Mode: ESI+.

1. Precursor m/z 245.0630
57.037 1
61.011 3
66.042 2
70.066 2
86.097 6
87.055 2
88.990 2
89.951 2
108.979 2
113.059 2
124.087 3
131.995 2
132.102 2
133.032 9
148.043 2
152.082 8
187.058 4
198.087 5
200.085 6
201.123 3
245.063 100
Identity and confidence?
Small ions: 152.082 C7H10N3O+, 87.055 C3H7N2O+. No formula scored well. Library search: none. tR 0.6 min.

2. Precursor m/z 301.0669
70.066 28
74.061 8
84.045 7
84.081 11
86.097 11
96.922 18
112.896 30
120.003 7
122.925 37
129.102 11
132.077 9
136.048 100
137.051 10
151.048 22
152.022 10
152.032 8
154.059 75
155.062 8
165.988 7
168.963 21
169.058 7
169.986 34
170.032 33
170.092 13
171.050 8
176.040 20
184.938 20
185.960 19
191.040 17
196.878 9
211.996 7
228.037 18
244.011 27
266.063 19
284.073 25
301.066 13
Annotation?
Small ions: 86.097 C5H12N+, 84.081 C5H10N+, 84.045 C4H6NO+, 74.061 C3H8NO+. No formula scored well. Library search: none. tR 0.2 min.

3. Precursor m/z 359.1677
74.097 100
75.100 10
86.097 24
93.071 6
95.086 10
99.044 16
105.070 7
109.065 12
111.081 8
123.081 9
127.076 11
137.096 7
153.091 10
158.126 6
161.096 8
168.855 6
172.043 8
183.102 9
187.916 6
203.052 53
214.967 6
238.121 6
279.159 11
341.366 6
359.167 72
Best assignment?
Small ions: 161.096 C11H13O+, 137.096 C9H13O+, 127.076 C7H11O2+, 123.081 C8H11O+, 111.081 C7H11O+, 109.065 C7H9O+, 105.070 C8H9+, 99.044 C5H7O2+, 95.086 C7H11+. No formula scored well. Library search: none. tR 3.0 min.

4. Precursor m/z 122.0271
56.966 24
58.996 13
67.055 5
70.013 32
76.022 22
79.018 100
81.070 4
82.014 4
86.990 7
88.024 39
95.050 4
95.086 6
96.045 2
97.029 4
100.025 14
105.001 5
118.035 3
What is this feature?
Neutral losses: CH2O2 to 76.022. No formula scored well. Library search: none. tR 2.5 min.

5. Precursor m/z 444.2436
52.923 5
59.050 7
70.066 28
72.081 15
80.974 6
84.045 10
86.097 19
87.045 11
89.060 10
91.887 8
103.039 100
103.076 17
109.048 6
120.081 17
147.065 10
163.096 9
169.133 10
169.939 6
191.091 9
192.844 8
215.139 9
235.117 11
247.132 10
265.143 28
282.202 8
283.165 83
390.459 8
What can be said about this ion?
Tentative composition C19H34N5O7+. The call may need more than this one scan. Confidence 0.50. tR 2.5 min.
Assigned peaks: 59.050 C3H7O+; 70.066 C4H8N+; 72.081 C4H10N+; 84.045 C4H6NO+; 86.097 C5H12N+; 87.045 C4H7O2+; 89.060 C4H9O2+; 103.039 C4H7O3+; 103.076 C5H11O2+; 120.081 C8H10N+; 147.065 C6H11O4+; 163.096 C7H15O4+; 169.133 C9H17N2O+; 191.091 C8H15O5+; 215.139 C10H19N2O3+; 235.117 C10H19O6+; 247.132 C15H19O3+; 265.143 C15H21O4+; 283.165 C14H23N2O4+

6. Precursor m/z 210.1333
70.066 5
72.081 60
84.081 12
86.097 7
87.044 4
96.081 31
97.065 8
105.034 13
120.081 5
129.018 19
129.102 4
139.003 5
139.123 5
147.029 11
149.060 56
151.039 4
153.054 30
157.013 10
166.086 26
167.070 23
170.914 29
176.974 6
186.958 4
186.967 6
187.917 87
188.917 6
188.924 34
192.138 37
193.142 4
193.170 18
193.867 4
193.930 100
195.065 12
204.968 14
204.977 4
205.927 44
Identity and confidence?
Tentative composition C8H20NO5+. This ion alone may not settle the call. Much of the strong signal is not assigned to this ion. tR 0.4 min.

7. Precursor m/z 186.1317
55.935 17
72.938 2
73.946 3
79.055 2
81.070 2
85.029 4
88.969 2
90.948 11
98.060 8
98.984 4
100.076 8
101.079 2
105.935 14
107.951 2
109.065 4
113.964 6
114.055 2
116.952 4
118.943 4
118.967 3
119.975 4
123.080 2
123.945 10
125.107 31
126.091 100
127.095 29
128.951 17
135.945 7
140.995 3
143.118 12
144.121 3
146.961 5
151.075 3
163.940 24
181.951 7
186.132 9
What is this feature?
Ion C9H17N2O2+, likely [M+H]+ of C9H16N2O2; structure open. The selected precursor is its M+1 isotope peak. Confidence 0.72. tR 0.8 min.

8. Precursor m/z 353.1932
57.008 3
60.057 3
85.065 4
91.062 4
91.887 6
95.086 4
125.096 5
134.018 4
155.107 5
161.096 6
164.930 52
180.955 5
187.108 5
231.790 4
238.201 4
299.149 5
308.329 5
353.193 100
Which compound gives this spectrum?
Tentative composition C17H30NaO6+. This ion alone may not settle the call. tR 3.0 min.

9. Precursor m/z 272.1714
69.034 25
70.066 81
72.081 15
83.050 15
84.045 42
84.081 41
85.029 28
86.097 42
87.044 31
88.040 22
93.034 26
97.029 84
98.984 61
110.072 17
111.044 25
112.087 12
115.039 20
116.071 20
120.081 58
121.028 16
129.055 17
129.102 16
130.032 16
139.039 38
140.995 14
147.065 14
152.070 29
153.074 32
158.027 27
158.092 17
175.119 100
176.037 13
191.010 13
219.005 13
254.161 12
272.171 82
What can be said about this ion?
Tentative composition C11H22N5O3+. Confidence 0.68. tR 0.4 min.
Structure candidates for C11H21N5O3 [M+H]+, most likely first: 0.10 NC(N)=NCCCC(N)C(=O)N1CCCC1C(=O)O; 0.90 none of these
Assigned peaks: 69.034 C4H5O+; 70.066 C4H8N+; 72.081 C4H10N+; 83.050 C5H7O+; 84.045 C4H6NO+; 84.081 C5H10N+; 85.029 C4H5O2+; 86.097 C5H12N+; 87.044 C4H7O2+; 88.040 C3H6NO2+; 93.034 C6H5O+; 97.029 C5H5O2+; 110.072 C5H8N3+; 111.044 C6H7O2+; 112.087 C5H10N3+; 115.039 C5H7O3+; 116.071 C5H10NO2+; 120.081 C8H10N+; 121.028 C7H5O2+; 129.055 C6H9O3+; 129.102 C6H13N2O+; 139.039 C7H7O3+; 152.070 C8H10NO2+; 158.092 C6H12N3O2+; 175.119 C6H15N4O2+ (C5H7NO lost); 254.161 C11H20N5O2+ (H2O lost); 272.171 precursor

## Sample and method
Sample origin: Homo sapiens
Acquired on: Q Exactive
Study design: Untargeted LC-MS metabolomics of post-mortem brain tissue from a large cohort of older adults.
Material: brain tissue
Dataset: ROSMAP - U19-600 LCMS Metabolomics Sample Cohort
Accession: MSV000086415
